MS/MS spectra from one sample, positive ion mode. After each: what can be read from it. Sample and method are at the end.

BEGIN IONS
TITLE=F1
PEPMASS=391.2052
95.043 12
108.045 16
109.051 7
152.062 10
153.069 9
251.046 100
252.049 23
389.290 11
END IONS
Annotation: Tentatively Isodecyl diphenyl phosphate, CC(C)CCCCCCCOP(=O)(Oc1ccccc1)Oc1ccccc1 or a related isomer (C22H31O4P, [M+H]+). Likely class: Organic phosphoric acids and derivatives. This scan alone may not settle the call. (p = 0.68). Retention time: 1781 s.
Fragment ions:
- 251.046 C12H12O4P+ (loss of C10H20)
Chance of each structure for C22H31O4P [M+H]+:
- 0.31 Isodecyl diphenyl phosphate, CC(C)CCCCCCCOP(=O)(Oc1ccccc1)Oc1ccccc1
- 0.04 decyl diphenyl phosphate, CCCCCCCCCCOP(=O)(Oc1ccccc1)Oc1ccccc1
- 0.03 3,7-dimethyloctyl diphenyl phosphate, CC(C)CCCC(C)CCOP(=O)(Oc1ccccc1)Oc1ccccc1
- 0.62 not listed

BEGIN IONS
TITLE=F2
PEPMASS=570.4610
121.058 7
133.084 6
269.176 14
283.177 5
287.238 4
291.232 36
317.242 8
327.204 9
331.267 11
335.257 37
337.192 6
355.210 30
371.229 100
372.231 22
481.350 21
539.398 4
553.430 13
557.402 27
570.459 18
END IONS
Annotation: Likely formula C29H60O9 ([M+NH4]+, ion C29H64NO9+). Likely class: Organooxygen compounds. This scan alone may not settle the call. (p = 0.73). Retention time: 1688 s.
Fragment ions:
- 269.176 C15H25O4+
- 283.177 C12H27O7+
- 287.238 C20H31O+
- 291.232 C19H31O2+
- 327.204 C14H31O8+
- 371.229 C16H35O9+ (loss of C13H29N)
- 553.430 C29H61O9+ (loss of NH3)
- 570.459 C29H64NO9+ (precursor)
Chance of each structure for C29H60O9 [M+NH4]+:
- 0.17 CCCCCCCCCCCCCOCCOCCOCCOCCOCCOCCOCCOCCO
- 0.83 not listed

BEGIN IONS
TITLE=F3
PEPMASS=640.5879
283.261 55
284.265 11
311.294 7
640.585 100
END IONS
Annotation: Tentative composition C39H78NO5+. Retention time: 1830 s.
Fragment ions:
- 283.261 C18H35O2+
- 311.294 C20H39O2+
- 640.585 C39H78NO5+ (precursor)

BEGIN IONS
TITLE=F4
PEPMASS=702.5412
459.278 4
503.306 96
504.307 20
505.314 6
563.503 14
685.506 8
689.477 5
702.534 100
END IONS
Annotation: Formula candidates: C39H77NO7P+ (83% of fragment height). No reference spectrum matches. Retention time: 1683 s.

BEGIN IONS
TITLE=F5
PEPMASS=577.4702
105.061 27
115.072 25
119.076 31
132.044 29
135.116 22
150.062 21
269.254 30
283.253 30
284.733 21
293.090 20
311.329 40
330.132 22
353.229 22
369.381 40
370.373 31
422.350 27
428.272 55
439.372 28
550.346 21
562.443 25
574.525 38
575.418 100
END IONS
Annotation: Tentative composition C32H65O8+. Another ion of the same compound would help confirm this. Some main peaks are unassigned, so the spectrum may be mixed. Retention time: 1913 s.

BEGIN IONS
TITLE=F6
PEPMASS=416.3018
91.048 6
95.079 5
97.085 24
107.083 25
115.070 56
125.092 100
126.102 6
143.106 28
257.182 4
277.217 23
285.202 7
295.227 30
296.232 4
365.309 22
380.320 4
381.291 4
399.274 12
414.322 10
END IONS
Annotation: Tentative composition C22H42NO6+. Some main peaks are unassigned, so the spectrum may be mixed. Retention time: 1811 s.

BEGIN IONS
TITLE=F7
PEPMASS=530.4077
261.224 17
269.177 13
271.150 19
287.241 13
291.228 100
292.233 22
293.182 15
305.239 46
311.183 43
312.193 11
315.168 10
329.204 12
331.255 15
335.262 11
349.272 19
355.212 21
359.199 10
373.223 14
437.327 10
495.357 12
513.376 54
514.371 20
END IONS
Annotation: Tentative composition C29H56NO7+. This scan alone may not settle the call. Retention time: 1683 s.

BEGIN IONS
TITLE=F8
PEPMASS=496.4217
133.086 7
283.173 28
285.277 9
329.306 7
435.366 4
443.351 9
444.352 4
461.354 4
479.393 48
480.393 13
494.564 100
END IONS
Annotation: Likely formula C26H54O7 ([M+NH4]+, ion C26H58NO7+). Retention time: 1835 s.

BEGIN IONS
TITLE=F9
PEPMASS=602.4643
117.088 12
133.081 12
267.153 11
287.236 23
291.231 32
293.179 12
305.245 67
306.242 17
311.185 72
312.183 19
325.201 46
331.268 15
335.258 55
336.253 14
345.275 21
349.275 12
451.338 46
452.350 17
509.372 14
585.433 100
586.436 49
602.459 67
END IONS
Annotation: Precursor loses NH3 to 585.433. No confident formula. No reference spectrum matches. Retention time: 1814 s.

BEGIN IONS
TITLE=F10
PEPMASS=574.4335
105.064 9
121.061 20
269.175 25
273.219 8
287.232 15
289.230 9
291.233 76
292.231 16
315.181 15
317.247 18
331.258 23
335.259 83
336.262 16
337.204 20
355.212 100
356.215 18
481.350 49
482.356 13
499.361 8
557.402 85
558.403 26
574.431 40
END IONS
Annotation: Tentative composition C31H60NO8+. Retention time: 1682 s.

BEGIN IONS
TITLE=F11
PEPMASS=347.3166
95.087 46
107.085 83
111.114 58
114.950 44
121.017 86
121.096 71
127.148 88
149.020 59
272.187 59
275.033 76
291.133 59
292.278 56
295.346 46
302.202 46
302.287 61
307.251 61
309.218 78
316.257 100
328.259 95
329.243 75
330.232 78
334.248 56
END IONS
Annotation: Tentative composition C20H43O4+. Another ion of the same compound would help confirm this. Some main peaks are unassigned, so the spectrum may be mixed. Retention time: 1844 s.

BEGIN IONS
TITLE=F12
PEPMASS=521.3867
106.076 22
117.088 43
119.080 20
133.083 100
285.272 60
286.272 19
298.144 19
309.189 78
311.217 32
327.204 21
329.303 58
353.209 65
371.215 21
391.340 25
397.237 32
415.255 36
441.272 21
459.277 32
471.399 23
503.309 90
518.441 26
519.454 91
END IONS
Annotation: By mass alone: 119.080 C4H11N2O2+. No confident formula. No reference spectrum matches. Retention time: 1757 s.

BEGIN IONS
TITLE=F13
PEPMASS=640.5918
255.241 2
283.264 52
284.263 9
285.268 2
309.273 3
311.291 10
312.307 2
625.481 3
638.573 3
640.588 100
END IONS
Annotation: Tentative composition C39H78NO5+. (p = 0.52). Retention time: 1816 s.
Fragment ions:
- 283.264 C18H35O2+
- 640.588 C39H78NO5+ (precursor)

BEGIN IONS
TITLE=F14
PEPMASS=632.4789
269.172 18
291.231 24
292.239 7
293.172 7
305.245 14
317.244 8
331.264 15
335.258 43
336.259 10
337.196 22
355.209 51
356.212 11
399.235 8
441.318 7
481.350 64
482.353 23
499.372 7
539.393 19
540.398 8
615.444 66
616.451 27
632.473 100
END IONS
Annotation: Tentative composition C34H66NO9+. (p = 0.59). Retention time: 1731 s.
Fragment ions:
- 269.172 C15H25O4+
- 291.231 C19H31O2+
- 293.172 C17H25O4+
- 305.245 C20H33O2+
- 331.264 C22H35O2+
- 335.258 C21H35O3+
- 441.318 C25H45O6+ (loss of C9H21NO3)
- 539.393 C31H55O7+ (loss of C3H11NO2)
- 615.444 C34H63O9+ (loss of NH3)
- 632.473 C34H66NO9+ (precursor)

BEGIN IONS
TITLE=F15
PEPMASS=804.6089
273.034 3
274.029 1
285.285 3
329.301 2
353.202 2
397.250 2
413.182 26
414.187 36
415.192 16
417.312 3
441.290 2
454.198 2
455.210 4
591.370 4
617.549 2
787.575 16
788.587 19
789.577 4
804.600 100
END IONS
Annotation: Likely formula C40H82O14 ([M+NH4]+, ion C40H86NO14+). Retention time: 1793 s.

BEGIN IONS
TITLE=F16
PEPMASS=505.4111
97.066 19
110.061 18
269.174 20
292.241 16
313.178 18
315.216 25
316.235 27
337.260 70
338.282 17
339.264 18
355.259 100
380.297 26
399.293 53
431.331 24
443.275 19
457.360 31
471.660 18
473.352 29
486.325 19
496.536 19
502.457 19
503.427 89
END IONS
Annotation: Tentative composition C28H57O7+. Another ion of the same compound would help confirm this. Retention time: 1769 s.

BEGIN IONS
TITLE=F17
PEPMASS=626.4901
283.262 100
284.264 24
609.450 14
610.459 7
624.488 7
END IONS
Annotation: Likely CCCCCCCCCCCCCCCC(=O)OCCOCCOCCOCCOCCOCCOCCOCCO or a close isomer (C32H64O10, [M+NH4]+). (p = 0.73). Retention time: 1872 s.
Fragment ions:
- 283.262 C18H35O2+
- 610.459 C31H64NO10+ (loss of CH4)
Chance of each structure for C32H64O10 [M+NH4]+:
- 0.73 CCCCCCCCCCCCCCCC(=O)OCCOCCOCCOCCOCCOCCOCCOCCO
- 0.27 not listed

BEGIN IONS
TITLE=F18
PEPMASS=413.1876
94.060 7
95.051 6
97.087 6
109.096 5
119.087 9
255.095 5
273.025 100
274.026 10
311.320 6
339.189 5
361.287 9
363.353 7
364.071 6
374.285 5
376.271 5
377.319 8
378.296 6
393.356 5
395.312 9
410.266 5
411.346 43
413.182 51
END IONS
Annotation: Tentative composition C22H31NaO4P+. This scan alone may not settle the call. Some main peaks are unassigned, so the spectrum may be mixed. Retention time: 1776 s.

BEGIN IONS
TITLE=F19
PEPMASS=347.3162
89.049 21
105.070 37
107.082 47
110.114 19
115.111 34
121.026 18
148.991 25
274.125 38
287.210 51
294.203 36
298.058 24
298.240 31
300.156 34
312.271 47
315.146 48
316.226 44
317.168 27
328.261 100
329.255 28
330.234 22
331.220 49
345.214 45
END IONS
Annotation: Tentative composition C20H43O4+. Another ion of the same compound would help confirm this. Some main peaks are unassigned, so the spectrum may be mixed. Retention time: 1841 s.

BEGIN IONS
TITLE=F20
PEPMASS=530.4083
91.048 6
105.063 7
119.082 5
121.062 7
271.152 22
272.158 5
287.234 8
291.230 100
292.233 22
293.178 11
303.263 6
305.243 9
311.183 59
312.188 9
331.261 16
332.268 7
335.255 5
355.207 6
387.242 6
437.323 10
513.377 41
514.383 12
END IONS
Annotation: Tentative composition C29H56NO7+. (p = 0.78). Retention time: 1691 s.
Fragment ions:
- 271.152 C14H23O5+
- 291.230 C19H31O2+
- 387.242 C20H35O7+ (loss of C9H21N)
- 437.323 C26H45O5+ (loss of C3H11NO2)
- 513.377 C29H53O7+ (loss of NH3)

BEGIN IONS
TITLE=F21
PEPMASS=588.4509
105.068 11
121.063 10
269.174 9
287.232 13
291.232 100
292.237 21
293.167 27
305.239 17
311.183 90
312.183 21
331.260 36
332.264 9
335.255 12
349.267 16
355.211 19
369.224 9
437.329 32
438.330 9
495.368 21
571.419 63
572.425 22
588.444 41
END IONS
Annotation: Tentative composition C32H62NO8+. (p = 0.79). Retention time: 1745 s.
Fragment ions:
- 269.174 C15H25O4+
- 291.232 C19H31O2+
- 311.183 C17H27O5+
- 312.183 C16H26NO5+
- 495.368 C29H51O6+ (loss of C3H11NO2)
- 571.419 C32H59O8+ (loss of NH3)
- 588.444 C32H62NO8+ (precursor)

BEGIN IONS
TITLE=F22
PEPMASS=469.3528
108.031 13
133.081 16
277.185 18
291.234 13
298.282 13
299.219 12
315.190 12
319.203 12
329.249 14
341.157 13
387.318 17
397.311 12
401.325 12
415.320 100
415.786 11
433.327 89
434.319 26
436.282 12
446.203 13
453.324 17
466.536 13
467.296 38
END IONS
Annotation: Precursor loses 2 H2O to 433.327, 3 H2O to 415.320. No confident formula. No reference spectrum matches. Retention time: 1699 s.

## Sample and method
Listed for the study as a whole: Salinispora, Pseudomonas stutzeri, Pseudomonas plecoglossicida, Bacillus velezensis
Mass spectrometer: micrOTOF-Q II
Study design: Marine bacterial isolates were grown in A1 liquid medium and extracted with ethyl acetate for molecular networking. The runs cover different isolates plus a medium control.
Preparation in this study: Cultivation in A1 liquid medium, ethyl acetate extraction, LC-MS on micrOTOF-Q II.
Material: culture extract
Extract: ethyl acetate
Medium: A1 liquid medium
Project: Dataset Creation from GNPS Molcular Networking - LOTE03
